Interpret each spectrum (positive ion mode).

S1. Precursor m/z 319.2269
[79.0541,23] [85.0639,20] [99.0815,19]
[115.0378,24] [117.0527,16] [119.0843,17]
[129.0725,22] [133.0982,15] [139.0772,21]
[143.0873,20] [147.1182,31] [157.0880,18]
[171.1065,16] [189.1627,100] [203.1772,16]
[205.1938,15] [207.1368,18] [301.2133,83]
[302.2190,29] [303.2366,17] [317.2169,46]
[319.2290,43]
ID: Best ion formula, uncertain: C20H31O3+. tR 397 s.

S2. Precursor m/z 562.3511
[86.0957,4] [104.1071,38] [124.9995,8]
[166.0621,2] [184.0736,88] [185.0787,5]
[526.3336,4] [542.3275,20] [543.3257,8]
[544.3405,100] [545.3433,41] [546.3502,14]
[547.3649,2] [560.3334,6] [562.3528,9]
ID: Likely the lipid PC 20:2 (C28H52NO8P, [M+H]+). tR 397 s.
Peak assignments: m/z 562.3528 C28H53NO8P+ (precursor); m/z 544.3405 C28H51NO7P+ loss of H2O; m/z 184.0736 C5H15NO4P+; m/z 124.9995 C2H6O4P+; m/z 104.1071 C5H14NO+; m/z 86.0957 C5H12N+

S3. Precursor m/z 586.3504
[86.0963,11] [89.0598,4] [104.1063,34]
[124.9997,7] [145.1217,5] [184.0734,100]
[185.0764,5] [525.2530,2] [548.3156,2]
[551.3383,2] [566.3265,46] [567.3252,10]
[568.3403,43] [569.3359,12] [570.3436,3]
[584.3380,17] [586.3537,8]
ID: Ion C30H53NO8P+, likely [M+H]+ of C30H52NO8P; structure open. Class: Glycerophospholipids. tR 398 s.
Peak assignments: m/z 586.3537 C30H53NO8P+ (precursor); m/z 568.3403 C30H51NO7P+ loss of H2O; m/z 184.0734 C5H15NO4P+; m/z 145.1217 C8H17O2+; m/z 124.9997 C2H6O4P+; m/z 104.1063 C5H14NO+; m/z 86.0963 C5H12N+

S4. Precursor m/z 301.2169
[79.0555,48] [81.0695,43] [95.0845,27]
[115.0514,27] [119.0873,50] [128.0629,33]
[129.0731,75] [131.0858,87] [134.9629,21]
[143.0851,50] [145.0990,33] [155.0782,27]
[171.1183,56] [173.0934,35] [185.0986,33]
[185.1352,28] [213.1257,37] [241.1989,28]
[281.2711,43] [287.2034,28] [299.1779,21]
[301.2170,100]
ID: Best ion formula, uncertain: C20H29O2+. Some main peaks are unassigned, so the spectrum may be mixed. tR 398 s.

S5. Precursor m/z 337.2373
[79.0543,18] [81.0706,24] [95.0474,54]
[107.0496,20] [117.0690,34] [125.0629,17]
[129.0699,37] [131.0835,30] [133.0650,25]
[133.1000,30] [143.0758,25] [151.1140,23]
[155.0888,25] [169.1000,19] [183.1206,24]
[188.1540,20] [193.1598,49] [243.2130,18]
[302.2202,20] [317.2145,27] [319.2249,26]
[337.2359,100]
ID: Composition C20H33O4+; not identified further. Some main peaks are unassigned, so the spectrum may be mixed. tR 398 s.

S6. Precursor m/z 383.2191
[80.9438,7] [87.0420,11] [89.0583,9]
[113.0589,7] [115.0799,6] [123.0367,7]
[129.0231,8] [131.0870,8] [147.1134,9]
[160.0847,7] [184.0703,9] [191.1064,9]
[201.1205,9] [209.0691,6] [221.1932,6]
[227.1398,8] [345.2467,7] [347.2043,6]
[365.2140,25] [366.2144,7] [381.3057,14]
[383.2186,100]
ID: Low-mass fragments fit 147.1134 C6H15N2O2+. tR 398 s.

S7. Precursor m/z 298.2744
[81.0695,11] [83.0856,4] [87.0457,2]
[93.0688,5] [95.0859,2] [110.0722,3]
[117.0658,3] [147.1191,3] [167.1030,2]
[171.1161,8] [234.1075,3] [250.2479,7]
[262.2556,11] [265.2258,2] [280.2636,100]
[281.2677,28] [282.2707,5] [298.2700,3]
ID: Composition C18H36NO2+; not identified further. A better scan would help confirm this. tR 399 s.
Chance of each structure for C18H35NO2 [M+H]+: Cassine, CC(=O)CCCCCCCCCCC1CCC(O)C(C)N1 (0.06); Lepadin D, CCCC(O)CCCCC1CCCC2NC(C)C(O)CC12 (0.04); other (0.90)
Peak assignments: m/z 280.2636 C18H34NO+ loss of H2O; m/z 81.0695 C6H9+

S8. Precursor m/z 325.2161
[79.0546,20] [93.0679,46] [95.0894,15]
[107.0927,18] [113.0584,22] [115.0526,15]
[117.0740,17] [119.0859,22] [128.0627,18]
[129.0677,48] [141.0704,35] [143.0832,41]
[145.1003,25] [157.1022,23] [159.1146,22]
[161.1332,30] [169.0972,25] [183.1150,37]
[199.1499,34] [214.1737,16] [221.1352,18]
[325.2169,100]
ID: Best ion formula, uncertain: C22H29O2+. Some main peaks are unassigned, so the spectrum may be mixed. tR 399 s.

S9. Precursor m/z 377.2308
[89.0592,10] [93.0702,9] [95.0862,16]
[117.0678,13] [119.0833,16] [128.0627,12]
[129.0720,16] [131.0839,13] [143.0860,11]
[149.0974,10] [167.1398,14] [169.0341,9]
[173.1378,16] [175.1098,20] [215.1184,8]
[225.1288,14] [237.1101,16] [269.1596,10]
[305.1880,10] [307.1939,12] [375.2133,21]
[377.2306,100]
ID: Best ion formula, uncertain: C20H34NaO5+. A better scan would help confirm this. tR 399 s.

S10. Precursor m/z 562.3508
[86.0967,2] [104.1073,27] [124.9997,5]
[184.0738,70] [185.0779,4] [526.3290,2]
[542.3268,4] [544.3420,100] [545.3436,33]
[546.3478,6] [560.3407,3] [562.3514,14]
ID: Likely the lipid PC 20:2 (C28H52NO8P, [M+H]+). tR 400 s.
Peak assignments: m/z 562.3514 C28H53NO8P+ (precursor); m/z 544.3420 C28H51NO7P+ loss of H2O; m/z 184.0738 C5H15NO4P+; m/z 124.9997 C2H6O4P+; m/z 104.1073 C5H14NO+

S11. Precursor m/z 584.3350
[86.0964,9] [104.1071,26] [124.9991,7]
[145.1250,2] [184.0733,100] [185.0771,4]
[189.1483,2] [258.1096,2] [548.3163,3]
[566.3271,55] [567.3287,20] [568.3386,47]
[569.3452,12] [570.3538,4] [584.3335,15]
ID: Ion C30H51NO8P+, likely [M+H]+ of C30H50NO8P; structure open. tR 400 s.

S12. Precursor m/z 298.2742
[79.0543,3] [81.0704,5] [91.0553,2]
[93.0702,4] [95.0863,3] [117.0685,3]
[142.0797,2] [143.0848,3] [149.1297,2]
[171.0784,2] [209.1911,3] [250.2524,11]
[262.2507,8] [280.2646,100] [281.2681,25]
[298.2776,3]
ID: Tentatively the lipid SPB 18:2;O2 (C18H35NO2, [M+H]+). tR 400 s.
Peak assignments: m/z 298.2776 C18H36NO2+ (precursor); m/z 280.2646 C18H34NO+ loss of H2O; m/z 250.2524 C17H32N+ loss of CH4O2; m/z 93.0702 C7H9+; m/z 81.0704 C6H9+

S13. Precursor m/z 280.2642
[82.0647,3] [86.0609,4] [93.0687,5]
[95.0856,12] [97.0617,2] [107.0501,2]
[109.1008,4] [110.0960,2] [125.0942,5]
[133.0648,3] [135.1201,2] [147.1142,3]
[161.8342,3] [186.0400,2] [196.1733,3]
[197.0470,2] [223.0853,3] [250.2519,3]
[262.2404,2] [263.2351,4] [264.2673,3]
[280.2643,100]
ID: Tentatively the lipid FA 18:2 amide (C18H33NO, [M+H]+). tR 400 s.

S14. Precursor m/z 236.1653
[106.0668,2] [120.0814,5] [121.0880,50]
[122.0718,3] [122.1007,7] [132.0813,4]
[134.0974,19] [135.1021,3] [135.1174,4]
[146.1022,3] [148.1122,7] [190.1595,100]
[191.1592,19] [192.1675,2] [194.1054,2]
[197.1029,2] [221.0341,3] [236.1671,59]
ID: Neutral losses: CH2O2 to 190.1595. Low-mass fragments fit 148.1122 C10H14N+, 120.0814 C8H10N+. tR 400 s.

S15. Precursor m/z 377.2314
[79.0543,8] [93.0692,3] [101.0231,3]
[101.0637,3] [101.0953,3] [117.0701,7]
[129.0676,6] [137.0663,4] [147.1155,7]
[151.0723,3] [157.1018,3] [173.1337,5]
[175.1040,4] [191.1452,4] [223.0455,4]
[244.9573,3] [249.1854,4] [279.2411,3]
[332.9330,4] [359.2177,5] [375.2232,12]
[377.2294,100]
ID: Best ion formula, uncertain: C20H34NaO5+. A better scan would help confirm this. tR 400 s.

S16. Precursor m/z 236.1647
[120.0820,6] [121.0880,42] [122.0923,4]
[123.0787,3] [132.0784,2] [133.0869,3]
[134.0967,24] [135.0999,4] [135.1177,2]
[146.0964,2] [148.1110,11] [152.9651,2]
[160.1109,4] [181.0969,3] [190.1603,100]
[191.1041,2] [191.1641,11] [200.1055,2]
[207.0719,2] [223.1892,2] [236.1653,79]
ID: Best ion formula, uncertain: C14H22NO2+. Another ion of the same compound would help confirm this. tR 401 s.

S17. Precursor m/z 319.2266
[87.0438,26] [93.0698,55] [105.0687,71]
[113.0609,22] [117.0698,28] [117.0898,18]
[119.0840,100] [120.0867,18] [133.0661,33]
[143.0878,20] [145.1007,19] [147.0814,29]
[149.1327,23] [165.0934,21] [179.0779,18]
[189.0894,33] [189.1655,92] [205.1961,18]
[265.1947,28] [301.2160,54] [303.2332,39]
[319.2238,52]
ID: Neutral losses: H2O to 301.2160, 3 H2O to 265.1947. Low-mass fragments fit 149.1327 C11H17+, 145.1007 C11H13+, 117.0698 C9H9+, 93.0698 C7H9+, 87.0438 C4H7O2+. tR 401 s.

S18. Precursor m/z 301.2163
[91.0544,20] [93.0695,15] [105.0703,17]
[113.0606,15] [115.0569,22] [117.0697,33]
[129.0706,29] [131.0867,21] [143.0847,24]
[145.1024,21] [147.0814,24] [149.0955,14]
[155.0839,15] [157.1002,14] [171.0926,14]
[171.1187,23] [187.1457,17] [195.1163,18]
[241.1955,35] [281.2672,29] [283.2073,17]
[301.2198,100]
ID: Neutral losses: C2H4O2 to 241.1955. Low-mass fragments fit 117.0697 C9H9+, 105.0703 C8H9+, 93.0695 C7H9+, 91.0544 C7H7+. tR 402 s.

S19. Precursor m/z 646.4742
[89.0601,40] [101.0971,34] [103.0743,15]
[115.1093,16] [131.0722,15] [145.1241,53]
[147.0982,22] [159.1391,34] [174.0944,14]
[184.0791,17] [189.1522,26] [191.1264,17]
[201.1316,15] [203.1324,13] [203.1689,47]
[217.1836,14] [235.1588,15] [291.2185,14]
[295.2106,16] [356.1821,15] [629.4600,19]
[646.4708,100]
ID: Low-mass fragments fit 89.0601 C4H9O2+. tR 402 s.

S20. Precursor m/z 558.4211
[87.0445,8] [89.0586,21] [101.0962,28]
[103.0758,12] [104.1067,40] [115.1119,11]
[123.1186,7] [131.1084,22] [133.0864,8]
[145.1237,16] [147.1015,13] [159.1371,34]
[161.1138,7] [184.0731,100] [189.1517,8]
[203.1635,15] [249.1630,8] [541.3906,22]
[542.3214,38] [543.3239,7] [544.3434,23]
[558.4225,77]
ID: Low-mass fragments fit 147.1015 C7H15O3+, 133.0864 C6H13O3+, 115.1119 C7H15O+, 104.1067 C5H14NO+, 103.0758 C5H11O2+, 101.0962 C6H13O+, 87.0445 C4H7O2+. tR 403 s.

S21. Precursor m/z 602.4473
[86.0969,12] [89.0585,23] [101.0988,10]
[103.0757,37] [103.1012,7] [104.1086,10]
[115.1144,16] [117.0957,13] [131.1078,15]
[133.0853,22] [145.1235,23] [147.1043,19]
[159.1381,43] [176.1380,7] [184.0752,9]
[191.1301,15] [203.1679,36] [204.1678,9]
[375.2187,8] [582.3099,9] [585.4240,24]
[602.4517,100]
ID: Low-mass fragments fit 159.1381 C9H19O2+, 103.0757 C5H11O2+, 86.0969 C5H12N+. tR 403 s.

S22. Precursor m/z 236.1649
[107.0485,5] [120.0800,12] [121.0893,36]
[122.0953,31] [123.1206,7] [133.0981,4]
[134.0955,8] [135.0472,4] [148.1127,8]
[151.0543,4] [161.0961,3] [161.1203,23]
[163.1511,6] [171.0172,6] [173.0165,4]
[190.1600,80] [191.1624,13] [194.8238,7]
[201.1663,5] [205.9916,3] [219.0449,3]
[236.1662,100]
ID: Neutral losses: CH2O2 to 190.1600. Low-mass fragments fit 148.1127 C10H14N+. tR 403 s.

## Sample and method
Organism or sample type: Homo sapiens
Mass spectrometer: maXis 4G
Preparation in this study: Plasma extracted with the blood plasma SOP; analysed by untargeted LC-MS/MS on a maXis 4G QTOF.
Material: blood plasma
Clinical group: healthy
Dataset: Nobel twin study blood plasma
